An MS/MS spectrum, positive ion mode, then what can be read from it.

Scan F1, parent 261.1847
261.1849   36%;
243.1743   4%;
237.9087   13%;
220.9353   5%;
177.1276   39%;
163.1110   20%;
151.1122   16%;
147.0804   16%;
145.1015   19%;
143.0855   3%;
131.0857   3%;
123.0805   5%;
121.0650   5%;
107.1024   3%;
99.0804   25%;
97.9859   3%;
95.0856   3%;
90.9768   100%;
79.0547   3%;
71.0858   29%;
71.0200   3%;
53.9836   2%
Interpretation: Ion formula C17H25O2+; adduct and structure open. Elutes at 359 s.
Ranked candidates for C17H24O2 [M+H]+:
- 0.08 CCCCCC(=O)CCC=CC#CC#CCCCO (in silico)
- 0.92 other
Peaks:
- 71.0858 = C5H11+
- 99.0804 = C6H11O+
- 121.0650 = C8H9O+
- 123.0805 = C8H11O+
- 145.1015 = C11H13+
- 147.0804 = C10H11O+
- 151.1122 = C10H15O+
- 163.1110 = C11H15O+ (C6H10O lost)
- 177.1276 = C12H17O+ (C5H8O lost)
- 261.1849 = C17H25O2+ (precursor)
